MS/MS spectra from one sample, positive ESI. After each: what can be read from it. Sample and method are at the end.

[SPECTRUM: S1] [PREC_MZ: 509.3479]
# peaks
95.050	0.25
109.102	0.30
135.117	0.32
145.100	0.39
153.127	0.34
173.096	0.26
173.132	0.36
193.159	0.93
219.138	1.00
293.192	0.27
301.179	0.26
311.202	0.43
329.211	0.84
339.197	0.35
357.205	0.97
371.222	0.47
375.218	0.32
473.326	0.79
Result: Likely formula C29H48O7 ([M+H]+, ion C29H49O7+). Observed at 270 s.

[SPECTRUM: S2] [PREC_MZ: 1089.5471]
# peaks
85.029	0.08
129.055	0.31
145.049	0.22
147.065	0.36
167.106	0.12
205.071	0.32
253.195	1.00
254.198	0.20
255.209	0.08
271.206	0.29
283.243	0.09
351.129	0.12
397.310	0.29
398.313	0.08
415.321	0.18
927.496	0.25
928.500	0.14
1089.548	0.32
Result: Tentatively CC(=O)OCC1OC(OC2C(O)C(CO)OC(OC3CCC4(C)C(=CCC5C4CCC4(C)C5CC5OC(O)(CCC(C)COC6OC(C)C(O)C(O)C6O)C(C)C54)C3)C2O)C(O)C(OC2OC(CO)C(O)C(O)C2O)C1O or a related isomer (C53H86O24, [M+H-H2O]+). Likely class: Steroids and steroid derivatives. Observed at 271 s.
Peak formulas, by exact mass: 1089.548 C53H85O23+ (precursor) | 928.500 C47H76O18+• | 927.496 C47H75O18+ | 415.321 C27H43O3+ | 397.310 C27H41O2+ | 351.129 C14H23O10+ | 283.243 C21H31+ | 271.206 C19H27O+ | 253.195 C19H25+ | 205.071 C8H13O6+ | 167.106 C10H15O2+ | 147.065 C6H11O4+ | 145.049 C6H9O4+ | 129.055 C6H9O3+ | 85.029 C4H5O2+

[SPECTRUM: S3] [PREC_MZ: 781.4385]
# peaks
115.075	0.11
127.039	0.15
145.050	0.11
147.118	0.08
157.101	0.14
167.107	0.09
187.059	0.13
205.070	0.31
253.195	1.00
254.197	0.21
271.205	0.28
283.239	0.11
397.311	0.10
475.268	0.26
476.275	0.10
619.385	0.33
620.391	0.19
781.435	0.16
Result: Likely formula C41H64O14 ([M+H]+, ion C41H65O14+). Observed at 272 s.
Peak formulas, by exact mass: 781.435 C41H65O14+ (precursor) | 620.391 C35H56O9+• | 619.385 C35H55O9+ | 475.268 C27H39O7+ | 397.311 C27H41O2+ | 271.205 C19H27O+ | 253.195 C19H25+ | 205.070 C8H13O6+ | 167.107 C10H15O2+ | 157.101 C12H13+ | 145.050 C6H9O4+ | 127.039 C6H7O3+ | 115.075 C6H11O2+

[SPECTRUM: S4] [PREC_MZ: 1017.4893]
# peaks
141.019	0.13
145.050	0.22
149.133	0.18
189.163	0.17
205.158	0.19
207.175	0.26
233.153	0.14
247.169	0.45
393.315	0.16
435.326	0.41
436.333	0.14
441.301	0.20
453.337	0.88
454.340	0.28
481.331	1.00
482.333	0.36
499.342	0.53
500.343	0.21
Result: Likely formula C49H76O22 ([M+H]+, ion C49H77O22+). Observed at 274 s.
Ranked candidates for C49H76O22 [M+H]+: COC(=O)C1(C)CCC2(C(=O)OC3OC(CO)C(O)C(O)C3O)CCC3(C)C(=CCC4C5(C)CCC(OC6OC(C(=O)O)C(O)C(OC7OC(CO)C(O)C(O)C7O)C6O)C(C)(CO)C5CCC43C)C2C1 (in silico) 0.07 | COC(=O)C1(C)CCC2(C(=O)OC3OC(CO)C(O)C(O)C3O)CCC3(C)C(=CCC4C5(C)CCC(OC6OC(C(=O)O)C(O)C(O)C6OC6OC(CO)C(O)C(O)C6O)C(C)(CO)C5CCC43C)C2C1 (in silico) 0.06 | something else 0.87
Peak formulas, by exact mass: 499.342 C31H47O5+ | 481.331 C31H45O4+ | 453.337 C30H45O3+ | 441.301 C28H41O4+ | 436.333 C30H44O2+• | 435.326 C30H43O2+ | 393.315 C28H41O+ | 247.169 C16H23O2+ | 233.153 C15H21O2+ | 207.175 C14H23O+ | 149.133 C11H17+ | 145.050 C6H9O4+ | 141.019 C6H5O4+

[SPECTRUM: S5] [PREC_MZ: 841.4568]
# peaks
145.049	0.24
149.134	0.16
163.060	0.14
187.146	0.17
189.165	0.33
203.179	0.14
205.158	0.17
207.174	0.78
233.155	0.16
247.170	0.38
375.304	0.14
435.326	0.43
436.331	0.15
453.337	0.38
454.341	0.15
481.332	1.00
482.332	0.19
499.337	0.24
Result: Tentatively COC(=O)C1(C)CCC2(C(=O)OC3OC(CO)C(O)C(O)C3O)CCC3(C)C(=CCC4C5(C)CCC(OC6OC(CO)C(O)C(O)C6O)C(C)(CO)C5CCC43C)C2C1 or a related isomer (C43H68O16, [M+H]+). Likely class: Prenol lipids. Observed at 274 s.
Ranked candidates for C43H68O16 [M+H]+: COC(=O)C1(C)CCC2(C(=O)OC3OC(CO)C(O)C(O)C3O)CCC3(C)C(=CCC4C5(C)CCC(OC6OC(CO)C(O)C(O)C6O)C(C)(CO)C5CCC43C)C2C1 0.35 | CC(=O)C12CCC(C)(C)CC1C1=CCC3C4(C)CC(O)C(OC5OC(CO)C(O)C(O)C5OC5OC(CO)C(O)C(O)C5O)C(C)(C(=O)O)C4CCC3(C)C1(CO)CC2 0.04 | something else 0.61
Peak formulas, by exact mass: 481.332 C31H45O4+ | 453.337 C30H45O3+ | 435.326 C30H43O2+ | 375.304 C28H39+ | 247.170 C16H23O2+ | 207.174 C14H23O+ | 205.158 C14H21O+ | 203.179 C15H23+ | 163.060 C6H11O5+ | 145.049 C6H9O4+

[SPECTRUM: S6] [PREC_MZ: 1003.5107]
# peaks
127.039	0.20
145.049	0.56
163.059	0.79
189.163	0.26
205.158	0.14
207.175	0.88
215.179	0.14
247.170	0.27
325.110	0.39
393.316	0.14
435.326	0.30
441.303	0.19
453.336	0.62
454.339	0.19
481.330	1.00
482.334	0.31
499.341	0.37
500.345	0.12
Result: Tentatively COC(=O)C1(C)CCC2(C(=O)OC3OC(CO)C(O)C(O)C3O)CCC3(C)C(=CCC4C5(C)CCC(OC6OC(CO)C(O)C(OC7OC(CO)C(O)C(O)C7O)C6O)C(C)(CO)C5CCC43C)C2C1 or a related isomer (C49H78O21, [M+H]+). Observed at 275 s.
Peak formulas, by exact mass: 499.341 C31H47O5+ | 481.330 C31H45O4+ | 453.336 C30H45O3+ | 435.326 C30H43O2+ | 393.316 C28H41O+ | 247.170 C16H23O2+ | 215.179 C16H23+ | 207.175 C14H23O+ | 205.158 C14H21O+ | 145.049 C6H9O4+ | 127.039 C6H7O3+

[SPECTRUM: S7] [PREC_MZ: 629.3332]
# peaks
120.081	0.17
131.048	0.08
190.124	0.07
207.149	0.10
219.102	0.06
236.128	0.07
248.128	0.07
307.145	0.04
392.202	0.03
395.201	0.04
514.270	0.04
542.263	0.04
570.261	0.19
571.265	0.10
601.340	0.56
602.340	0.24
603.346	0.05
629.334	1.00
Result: Best ion formula, uncertain: C36H45N4O6+. Observed at 276 s.
Peak formulas, by exact mass: 629.334 C36H45N4O6+ (precursor) | 601.340 C35H45N4O5+ (CO lost) | 570.261 C33H36N3O6+ (C3H9N lost) | 542.263 C32H36N3O5+ (C4H9NO lost) | 514.270 C31H36N3O4+ | 395.201 C28H27O2+ | 392.202 C28H26NO+ | 307.145 C19H19N2O2+ | 248.128 C14H18NO3+ | 236.128 C13H18NO3+ | 219.102 C13H15O3+ | 207.149 C12H19N2O+ | 190.124 C12H16NO+ | 131.048 C9H7O+ | 120.081 C8H10N+

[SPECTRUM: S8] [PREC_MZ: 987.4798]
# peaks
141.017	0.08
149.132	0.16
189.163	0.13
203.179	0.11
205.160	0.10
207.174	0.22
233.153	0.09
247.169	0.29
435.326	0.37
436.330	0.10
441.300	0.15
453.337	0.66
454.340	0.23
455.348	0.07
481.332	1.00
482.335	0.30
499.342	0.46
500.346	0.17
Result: Tentatively COC(=O)C1(C)CCC2(C(=O)OC3OC(CO)C(O)C(O)C3O)CCC3(C)C(=CCC4C5(C)CCC(OC6OC(C(=O)O)C(O)C(OC7OCC(O)C(O)C7O)C6O)C(C)(CO)C5CCC43C)C2C1 or a related isomer (C48H74O21, [M+H]+). Observed at 282 s.
Ranked candidates for C48H74O21 [M+H]+: COC(=O)C1(C)CCC2(C(=O)OC3OC(CO)C(O)C(O)C3O)CCC3(C)C(=CCC4C5(C)CCC(OC6OC(C(=O)O)C(O)C(OC7OCC(O)C(O)C7O)C6O)C(C)(CO)C5CCC43C)C2C1 0.21 | COC(=O)C1(C)CCC2(C(=O)OC3OC(CO)C(O)C(O)C3O)CCC3(C)C(=CCC4C5(C)CCC(OC6OC(C(=O)O)C(O)C(O)C6OC6OCC(O)C(O)C6O)C(C)(CO)C5CCC43C)C2C1 (in silico) 0.03 | COC(=O)C1(C)CCC2(C(=O)OC3OC(CO)C(O)C(O)C3O)CCC3(C)C(=CCC4C5(C)CCC(OC6OC(C(=O)O)C(OC7OCC(O)C(O)C7O)C(O)C6O)C(C)(CO)C5CCC43C)C2C1 (in silico) 0.03 | something else 0.73
Peak formulas, by exact mass: 499.342 C31H47O5+ | 481.332 C31H45O4+ | 453.337 C30H45O3+ | 441.300 C28H41O4+ | 435.326 C30H43O2+ | 247.169 C16H23O2+ | 233.153 C15H21O2+ | 207.174 C14H23O+ | 203.179 C15H23+ | 149.132 C11H17+

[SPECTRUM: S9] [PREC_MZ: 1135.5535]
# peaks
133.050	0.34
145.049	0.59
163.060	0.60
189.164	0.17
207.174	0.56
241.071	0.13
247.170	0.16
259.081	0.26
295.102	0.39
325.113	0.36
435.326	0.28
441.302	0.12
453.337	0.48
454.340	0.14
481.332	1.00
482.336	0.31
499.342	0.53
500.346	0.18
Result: Tentatively COC(=O)C1(C)CCC2(C(=O)OC3OC(CO)C(O)C(O)C3O)CCC3(C)C(=CCC4C5(C)CCC(OC6OCC(O)C(OC7OC(CO)C(O)C(O)C7OC7OC(CO)C(O)C(O)C7O)C6O)C(C)(CO)C5CCC43C)C2C1 or a related isomer (C54H86O25, [M+H]+). Observed at 286 s.
Peak formulas, by exact mass: 499.342 C31H47O5+ | 481.332 C31H45O4+ | 453.337 C30H45O3+ | 441.302 C28H41O4+ | 435.326 C30H43O2+ | 325.113 C12H21O10+ | 295.102 C11H19O9+ | 259.081 C11H15O7+ | 247.170 C16H23O2+ | 241.071 C11H13O6+ | 207.174 C14H23O+ | 189.164 C14H21+ | 163.060 C6H11O5+ | 145.049 C6H9O4+ | 133.050 C5H9O4+

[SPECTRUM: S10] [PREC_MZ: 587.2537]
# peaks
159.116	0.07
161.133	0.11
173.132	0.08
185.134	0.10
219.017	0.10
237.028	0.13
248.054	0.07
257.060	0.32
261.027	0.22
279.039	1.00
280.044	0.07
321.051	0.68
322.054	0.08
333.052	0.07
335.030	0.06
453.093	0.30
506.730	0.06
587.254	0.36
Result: Fragments with one fitting formula: 173.132 C13H17+, 161.133 C12H17+, 159.116 C12H15+. Observed at 286 s.

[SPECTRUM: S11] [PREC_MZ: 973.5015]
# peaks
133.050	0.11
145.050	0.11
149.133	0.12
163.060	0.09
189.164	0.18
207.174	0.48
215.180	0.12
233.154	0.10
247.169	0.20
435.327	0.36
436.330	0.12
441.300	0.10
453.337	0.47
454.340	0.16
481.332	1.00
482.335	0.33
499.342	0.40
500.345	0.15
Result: Tentatively COC(=O)C1(C)CCC2(C(=O)OC3OC(CO)C(O)C(O)C3O)CCC3(C)C(=CCC4C5(C)CCC(OC6OCC(O)C(OC7OC(CO)C(O)C(O)C7O)C6O)C(C)(CO)C5CCC43C)C2C1 or a related isomer (C48H76O20, [M+H]+). Observed at 287 s.
Ranked candidates for C48H76O20 [M+H]+: Esculentoside L, COC(=O)C1(C)CCC2(C(=O)OC3OC(CO)C(O)C(O)C3O)CCC3(C)C(=CCC4C5(C)CCC(OC6OCC(OC7OC(CO)C(O)C(O)C7O)C(O)C6O)C(C)(CO)C5CCC43C)C2C1 0.15 | COC(=O)C1(C)CCC2(C(=O)OC3OC(CO)C(O)C(O)C3O)CCC3(C)C(=CCC4C5(C)CCC(OC6OCC(O)C(OC7OC(CO)C(O)C(O)C7O)C6O)C(C)(CO)C5CCC43C)C2C1 0.03 | COC(=O)C1(C)CCC2(C(=O)OC3OC(CO)C(O)C(O)C3O)CCC3(C)C(=CCC4C5(C)CCC(OC6OCC(O)C(O)C6OC6OC(CO)C(O)C(O)C6O)C(C)(CO)C5CCC43C)C2C1 0.03 | something else 0.79
Peak formulas, by exact mass: 499.342 C31H47O5+ | 481.332 C31H45O4+ | 453.337 C30H45O3+ | 441.300 C28H41O4+ | 435.327 C30H43O2+ | 247.169 C16H23O2+ | 233.154 C15H21O2+ | 215.180 C16H23+ | 207.174 C14H23O+ | 189.164 C14H21+ | 163.060 C6H11O5+ | 149.133 C11H17+ | 145.050 C6H9O4+ | 133.050 C5H9O4+

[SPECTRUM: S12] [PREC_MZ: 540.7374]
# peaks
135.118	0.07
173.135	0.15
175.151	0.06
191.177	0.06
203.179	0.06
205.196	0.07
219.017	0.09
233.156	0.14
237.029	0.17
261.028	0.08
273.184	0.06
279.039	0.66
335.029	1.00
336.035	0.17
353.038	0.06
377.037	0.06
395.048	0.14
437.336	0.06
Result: Fragments with one fitting formula: 135.118 C10H15+. Observed at 295 s.

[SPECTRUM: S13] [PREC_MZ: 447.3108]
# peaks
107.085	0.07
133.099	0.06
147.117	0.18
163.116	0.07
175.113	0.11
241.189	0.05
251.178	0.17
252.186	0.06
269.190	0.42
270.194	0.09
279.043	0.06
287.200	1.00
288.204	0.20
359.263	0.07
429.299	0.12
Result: Likely formula C27H42O5 ([M+H]+, ion C27H43O5+). Observed at 320 s.
Ranked candidates for C27H42O5 [M+H]+: CC1COC2(CC1O)OC1CC3C4CC(=O)C5CC(O)CCC5(C)C4CCC3(C)C1C2C (in silico) 0.15 | Cepagenin, CC1COC2(CC1O)OC1CC3C4CC=C5CC(O)CC(O)C5(C)C4CCC3(C)C1C2C 0.04 | CC1C2C(CC3C4CC=C5CC(O)CC(O)C5(C)C4CCC32C)OC12CCC(C)(CO)O2 0.03 | Karatavegenin C, CC1COC2(CC1O)OC1CC3C4CC=C5CC(O)C(O)CC5(C)C4CCC3(C)C1C2C 0.03 | something else 0.75
Peak formulas, by exact mass: 429.299 C27H41O4+ (H2O lost) | 287.200 C19H27O2+ | 269.190 C19H25O+ | 147.117 C11H15+ | 107.085 C8H11+

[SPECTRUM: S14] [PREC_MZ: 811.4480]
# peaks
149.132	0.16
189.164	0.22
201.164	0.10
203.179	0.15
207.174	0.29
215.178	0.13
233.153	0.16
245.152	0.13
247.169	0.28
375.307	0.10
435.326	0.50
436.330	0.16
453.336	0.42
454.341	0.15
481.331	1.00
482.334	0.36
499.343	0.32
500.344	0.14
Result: Tentatively Esculentoside C, COC(=O)C1(C)CCC2(C(=O)O)CCC3(C)C(=CCC4C5(C)CCC(OC6OCC(OC7OC(CO)C(O)C(O)C7O)C(O)C6O)C(C)(CO)C5CCC43C)C2C1 or a related isomer (C42H66O15, [M+H]+). Observed at 322 s.
Ranked candidates for C42H66O15 [M+H]+: Esculentoside C, COC(=O)C1(C)CCC2(C(=O)O)CCC3(C)C(=CCC4C5(C)CCC(OC6OCC(OC7OC(CO)C(O)C(O)C7O)C(O)C6O)C(C)(CO)C5CCC43C)C2C1 0.13 | COC(=O)C1(C)CCC2(C(=O)OC3OC(CO)C(O)C(O)C3O)CCC3(C)C(=CCC4C5(C)CCC(OC6OCC(O)C(O)C6O)C(C)(CO)C5CCC43C)C2C1 0.13 | COC(=O)C1(C)CCC2(C(=O)O)CCC3(C)C(=CCC4C5(C)CCC(OC6OCC(O)C(O)C6OC6OC(CO)C(O)C(O)C6O)C(C)(CO)C5CCC43C)C2C1 0.07 | something else 0.67
Peak formulas, by exact mass: 499.343 C31H47O5+ | 481.331 C31H45O4+ | 453.336 C30H45O3+ | 435.326 C30H43O2+ | 375.307 C28H39+ | 247.169 C16H23O2+ | 233.153 C15H21O2+ | 207.174 C14H23O+ | 203.179 C15H23+ | 201.164 C15H21+ | 189.164 C14H21+ | 149.132 C11H17+

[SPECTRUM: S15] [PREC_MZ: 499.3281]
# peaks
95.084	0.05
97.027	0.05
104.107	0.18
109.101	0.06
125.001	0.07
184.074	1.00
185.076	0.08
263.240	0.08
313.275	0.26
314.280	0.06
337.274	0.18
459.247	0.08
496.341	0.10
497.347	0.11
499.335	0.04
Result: Losses from the precursor: C6H10O5 to 337.274. Fragments with one fitting formula: 109.101 C8H13+, 104.107 C5H14NO+. Often a marker: 104.107 (choline); isomers are possible. Observed at 428 s.

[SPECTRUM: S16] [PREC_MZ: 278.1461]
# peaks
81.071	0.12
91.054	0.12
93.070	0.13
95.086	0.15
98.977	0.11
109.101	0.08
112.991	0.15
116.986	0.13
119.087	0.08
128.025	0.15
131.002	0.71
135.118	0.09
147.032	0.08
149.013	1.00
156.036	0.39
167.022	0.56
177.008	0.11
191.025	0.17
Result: Fragments with one fitting formula: 109.101 C8H13+, 95.086 C7H11+, 93.070 C7H9+, 91.054 C7H7+. Observed at 435 s.

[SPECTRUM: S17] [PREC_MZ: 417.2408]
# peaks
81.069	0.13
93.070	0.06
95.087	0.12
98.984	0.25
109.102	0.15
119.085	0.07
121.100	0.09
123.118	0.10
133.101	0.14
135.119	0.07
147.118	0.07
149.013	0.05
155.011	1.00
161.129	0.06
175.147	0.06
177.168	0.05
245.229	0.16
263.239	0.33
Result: Fragments with one fitting formula: 161.129 C7H17N2O2+, 133.101 C10H13+, 119.085 C9H11+, 93.070 C7H9+, 81.069 C6H9+. Observed at 447 s.

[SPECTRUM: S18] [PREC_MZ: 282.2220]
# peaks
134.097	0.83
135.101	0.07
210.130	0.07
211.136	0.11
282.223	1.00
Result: Tentatively N-phenyl-4-(2,4,4-trimethylpentan-2-yl)aniline, CC(C)(C)CC(C)(C)c1ccc(Nc2ccccc2)cc1 (C20H27N, [M+H]+). Observed at 531 s.
Ranked candidates for C20H27N [M+H]+: N-phenyl-4-(2,4,4-trimethylpentan-2-yl)aniline, CC(C)(C)CC(C)(C)c1ccc(Nc2ccccc2)cc1 0.58 | DBDPA, CC(C)(C)c1ccc(Nc2ccc(C(C)(C)C)cc2)cc1 0.10 | 4-(2-methylheptan-2-yl)-N-phenylaniline, CCCCCC(C)(C)c1ccc(Nc2ccccc2)cc1 0.06 | something else 0.26
Peak formulas, by exact mass: 282.223 C20H28N+ (precursor) | 211.136 C15H17N+• | 134.097 C9H12N+

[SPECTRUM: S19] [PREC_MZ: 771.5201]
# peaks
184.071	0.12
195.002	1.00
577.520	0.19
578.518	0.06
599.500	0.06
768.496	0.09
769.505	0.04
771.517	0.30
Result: Likely formula C40H77O10P ([M+Na]+, ion C40H77NaO10P+). Likely class: Glycerophospholipids. Observed at 540 s.
Peak formulas, by exact mass: 771.517 C40H77NaO10P+ (precursor) | 599.500 C37H68NaO4+ | 577.520 C37H69O4+ | 195.002 C3H9NaO6P+

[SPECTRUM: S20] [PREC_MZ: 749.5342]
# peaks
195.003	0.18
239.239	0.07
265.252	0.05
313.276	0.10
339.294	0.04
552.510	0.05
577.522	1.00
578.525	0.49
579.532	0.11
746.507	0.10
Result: Best ion formula, uncertain: C40H78O10P+. Observed at 551 s.
Peak formulas, by exact mass: 577.522 C37H69O4+ | 313.276 C19H37O3+ | 265.252 C18H33O+

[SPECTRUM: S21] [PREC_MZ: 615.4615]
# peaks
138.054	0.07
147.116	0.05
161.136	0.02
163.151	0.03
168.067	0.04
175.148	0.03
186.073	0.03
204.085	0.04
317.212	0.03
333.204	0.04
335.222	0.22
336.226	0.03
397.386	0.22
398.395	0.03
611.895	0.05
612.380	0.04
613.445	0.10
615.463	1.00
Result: Best ion formula, uncertain: C36H64NaO6+. Observed at 570 s.

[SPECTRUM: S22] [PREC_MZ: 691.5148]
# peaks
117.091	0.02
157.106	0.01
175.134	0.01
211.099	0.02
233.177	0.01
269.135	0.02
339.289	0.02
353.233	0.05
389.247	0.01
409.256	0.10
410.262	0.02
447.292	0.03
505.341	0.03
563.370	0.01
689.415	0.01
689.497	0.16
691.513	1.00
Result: Best ion formula, uncertain: C39H72NaO8+. A better scan would help confirm this. Observed at 573 s.
Peak formulas, by exact mass: 691.513 C39H72NaO8+ (precursor) | 447.292 C21H44NaO8+ | 409.256 C21H38NaO6+ | 353.233 C20H33O5+ | 339.289 C21H39O3+ | 269.135 C12H22NaO5+ | 175.134 C9H19O3+ | 117.091 C6H13O2+

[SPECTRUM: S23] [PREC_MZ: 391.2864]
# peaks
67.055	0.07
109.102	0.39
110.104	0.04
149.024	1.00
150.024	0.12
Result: Best ion formula, uncertain: C24H39O4+. Observed at 588 s.
Ranked candidates for C24H40O5 [M+H-H2O]+: Butaprost, CCCC1(C(O)CC=CC2C(O)CC(=O)C2CCCCCCC(=O)OC)CCC1 0.27 | something else 0.73
Peak formulas, by exact mass: 149.024 C8H5O3+ | 109.102 C8H13+ | 67.055 C5H7+

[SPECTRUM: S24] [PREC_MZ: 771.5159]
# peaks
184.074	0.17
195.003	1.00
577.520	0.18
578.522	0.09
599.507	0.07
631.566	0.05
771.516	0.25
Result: Best ion formula, uncertain: C40H77NaO10P+. Observed at 594 s.
Peak formulas, by exact mass: 771.516 C40H77NaO10P+ (precursor) | 631.566 C39H76NaO4+ | 599.507 C39H67O4+ | 195.003 C3H9NaO6P+

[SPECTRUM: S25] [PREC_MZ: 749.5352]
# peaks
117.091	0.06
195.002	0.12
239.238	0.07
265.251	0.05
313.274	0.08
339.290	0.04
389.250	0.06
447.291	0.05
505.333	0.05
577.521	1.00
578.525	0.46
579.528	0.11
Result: Best ion formula, uncertain: C40H78O10P+. Observed at 596 s.
Peak formulas, by exact mass: 577.521 C37H69O4+ | 389.250 C27H33O2+ | 339.290 C21H39O3+ | 313.274 C19H37O3+ | 239.238 C16H31O+ | 117.091 C6H13O2+

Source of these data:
Source given for the study: food metagenome
Acquired on: maXis
Study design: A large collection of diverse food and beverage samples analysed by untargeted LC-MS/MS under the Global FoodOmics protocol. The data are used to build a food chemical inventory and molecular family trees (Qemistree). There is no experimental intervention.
Material: golden quinoa pilaf
Project: GFOP - subsets - Qemistree
Keywords: food, global foodomics
